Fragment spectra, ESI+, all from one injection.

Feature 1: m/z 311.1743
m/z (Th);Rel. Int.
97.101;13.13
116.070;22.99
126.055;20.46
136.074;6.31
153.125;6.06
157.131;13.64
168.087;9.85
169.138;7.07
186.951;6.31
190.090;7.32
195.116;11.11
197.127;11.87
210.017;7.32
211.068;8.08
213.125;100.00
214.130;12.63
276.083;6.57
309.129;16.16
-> Small ions: 116.070 C5H10NO2+, 97.101 C7H13+. Elutes at 39 s.

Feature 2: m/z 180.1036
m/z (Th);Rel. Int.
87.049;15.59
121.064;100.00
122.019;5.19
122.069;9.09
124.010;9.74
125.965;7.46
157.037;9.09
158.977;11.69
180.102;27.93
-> Ion formula probably C10H14NO2+. Elutes at 99 s.

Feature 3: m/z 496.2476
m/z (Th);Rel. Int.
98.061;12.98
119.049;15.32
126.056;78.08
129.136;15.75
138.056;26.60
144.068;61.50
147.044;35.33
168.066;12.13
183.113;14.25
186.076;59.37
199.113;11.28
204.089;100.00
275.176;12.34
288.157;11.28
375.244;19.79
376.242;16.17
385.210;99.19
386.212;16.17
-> Ion formula probably C25H35N3NaO6+. This ion alone may not settle the call. Elutes at 134 s.

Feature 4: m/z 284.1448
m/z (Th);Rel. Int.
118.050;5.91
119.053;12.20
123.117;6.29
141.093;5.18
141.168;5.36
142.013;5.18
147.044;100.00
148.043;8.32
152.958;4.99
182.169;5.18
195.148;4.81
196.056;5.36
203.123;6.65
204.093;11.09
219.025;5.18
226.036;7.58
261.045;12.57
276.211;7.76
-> Small ions: 118.050 C4H8NO3+. Candidate ion formulas, none certain: C13H22N3O2S+ (score 0.08, explains 61%). Elutes at 177 s.

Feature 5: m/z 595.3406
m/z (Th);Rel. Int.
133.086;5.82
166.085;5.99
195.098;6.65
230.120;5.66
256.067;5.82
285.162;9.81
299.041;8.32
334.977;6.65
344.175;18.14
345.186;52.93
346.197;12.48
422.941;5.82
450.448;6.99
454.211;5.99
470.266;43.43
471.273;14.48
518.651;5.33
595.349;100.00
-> Ion formula probably C33H45N4O6+. The selected precursor is its M+2 isotope peak. Elutes at 211 s.

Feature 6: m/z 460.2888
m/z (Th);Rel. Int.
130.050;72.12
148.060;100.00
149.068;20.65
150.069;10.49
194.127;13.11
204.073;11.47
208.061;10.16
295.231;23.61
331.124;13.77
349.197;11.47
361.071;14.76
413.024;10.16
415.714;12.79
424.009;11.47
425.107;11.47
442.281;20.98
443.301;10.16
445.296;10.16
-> Losses from the precursor: H2O to 442.281. Ion formula probably C23H42NO8+. This scan alone may not settle the call. Elutes at 223 s.

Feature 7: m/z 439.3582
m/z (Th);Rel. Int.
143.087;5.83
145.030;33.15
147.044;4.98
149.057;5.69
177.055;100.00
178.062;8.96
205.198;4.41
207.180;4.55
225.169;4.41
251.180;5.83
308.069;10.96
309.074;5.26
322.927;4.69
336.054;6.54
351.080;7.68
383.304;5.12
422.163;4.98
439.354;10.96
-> Ion formula probably C30H47O2+. This scan alone may not settle the call. Some main peaks are unassigned, so the spectrum may be mixed. Elutes at 248 s.

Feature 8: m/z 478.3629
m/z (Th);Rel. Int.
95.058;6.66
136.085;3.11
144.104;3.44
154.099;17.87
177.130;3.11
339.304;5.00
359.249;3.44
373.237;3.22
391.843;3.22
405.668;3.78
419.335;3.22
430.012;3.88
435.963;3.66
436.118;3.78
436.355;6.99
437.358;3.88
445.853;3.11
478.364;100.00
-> Losses from the precursor: C2H2O to 436.355. Elutes at 300 s.

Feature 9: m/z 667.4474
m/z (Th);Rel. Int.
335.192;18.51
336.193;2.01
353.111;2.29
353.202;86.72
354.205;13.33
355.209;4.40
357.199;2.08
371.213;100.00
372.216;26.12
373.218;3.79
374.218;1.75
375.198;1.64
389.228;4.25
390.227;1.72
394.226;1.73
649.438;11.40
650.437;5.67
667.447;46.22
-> Losses from the precursor: H2O to 649.438. Candidate ion formulas, none certain: C38H59N4O6+ (score 0.10, explains 100%). Elutes at 309 s.

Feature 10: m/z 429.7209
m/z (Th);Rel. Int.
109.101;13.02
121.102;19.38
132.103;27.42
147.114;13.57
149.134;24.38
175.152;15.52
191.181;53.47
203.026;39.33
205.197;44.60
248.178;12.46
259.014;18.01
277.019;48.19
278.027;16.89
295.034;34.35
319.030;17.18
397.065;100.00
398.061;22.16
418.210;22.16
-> Small ions: 149.134 C11H17+. Elutes at 313 s.

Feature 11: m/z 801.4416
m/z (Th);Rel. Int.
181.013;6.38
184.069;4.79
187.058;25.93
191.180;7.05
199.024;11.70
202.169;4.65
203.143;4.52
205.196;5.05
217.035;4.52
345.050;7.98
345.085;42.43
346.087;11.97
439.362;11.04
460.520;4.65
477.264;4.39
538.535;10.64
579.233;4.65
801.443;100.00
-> Tentatively CC1OC(OC2C(O)C(OC3CCC4(C)C(CCC5(C)C4CC=C4C6CC(C)(C)CCC6(C(=O)O)CCC45C)C3(C)C)OC(C(=O)O)C2O)C(O)C(O)C1O or a related isomer (C42H66O13, [M+Na]+). Elutes at 313 s.
Ranked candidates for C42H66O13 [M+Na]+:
CC1OC(OC2C(O)C(OC3CCC4(C)C(CCC5(C)C4CC=C4C6CC(C)(C)CCC6(C(=O)O)CCC45C)C3(C)C)OC(C(=O)O)C2O)C(O)C(O)C1O: 0.36
CC1OC(OC2C(OC3CCC4(C)C(CCC5(C)C4CC=C4C6CC(C)(C)CCC6(C(=O)O)CCC45C)C3(C)C)OC(C(=O)O)C(O)C2O)C(O)C(O)C1O (in silico): 0.06
CC1OC(OC2C(C(=O)O)OC(OC3CCC4(C)C(CCC5(C)C4CC=C4C6CC(C)(C)CCC6(C(=O)O)CCC45C)C3(C)C)C(O)C2O)C(O)C(O)C1O: 0.04
not listed: 0.54

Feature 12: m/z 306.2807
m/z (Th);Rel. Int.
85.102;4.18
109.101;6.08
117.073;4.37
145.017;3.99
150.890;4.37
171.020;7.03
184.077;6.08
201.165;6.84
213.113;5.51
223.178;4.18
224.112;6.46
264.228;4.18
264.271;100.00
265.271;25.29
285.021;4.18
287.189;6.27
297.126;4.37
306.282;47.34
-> Losses from the precursor: C2H2O to 264.271. Main product ions: 264.271 C18H34N+, 109.101 C8H13+, 85.102 C6H13+. Ion formula probably C20H36NO+. Elutes at 374 s.

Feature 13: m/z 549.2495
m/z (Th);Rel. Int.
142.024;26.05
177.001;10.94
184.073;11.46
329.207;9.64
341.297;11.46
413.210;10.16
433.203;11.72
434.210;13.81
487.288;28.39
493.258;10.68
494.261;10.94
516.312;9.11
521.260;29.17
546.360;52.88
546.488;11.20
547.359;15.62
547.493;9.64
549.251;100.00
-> Losses from the precursor: CO to 521.260. Elutes at 419 s.

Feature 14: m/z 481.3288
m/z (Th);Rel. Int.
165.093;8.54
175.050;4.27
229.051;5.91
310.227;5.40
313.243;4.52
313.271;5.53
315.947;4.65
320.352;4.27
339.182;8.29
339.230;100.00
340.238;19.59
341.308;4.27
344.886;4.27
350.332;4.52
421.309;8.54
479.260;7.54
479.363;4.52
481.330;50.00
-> Candidate ion formulas, none certain: C26H45N2O6+ (score 0.14, explains 65%). Elutes at 472 s.

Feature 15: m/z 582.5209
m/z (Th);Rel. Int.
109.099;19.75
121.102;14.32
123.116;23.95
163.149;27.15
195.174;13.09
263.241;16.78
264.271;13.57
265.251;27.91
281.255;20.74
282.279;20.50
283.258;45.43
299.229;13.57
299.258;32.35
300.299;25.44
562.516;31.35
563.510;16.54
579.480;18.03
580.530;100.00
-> Losses from the precursor: HF to 562.516. Small ions: 121.102 C9H13+. Elutes at 541 s.

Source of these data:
Organism or sample type: Homo sapiens
MS platform: impact
Material: feces
Time: day 2
Clinical group: healthy
Method: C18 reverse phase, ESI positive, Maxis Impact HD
Extract: ethanol-water (9:1)
Study: Malawi Legume Study
Repository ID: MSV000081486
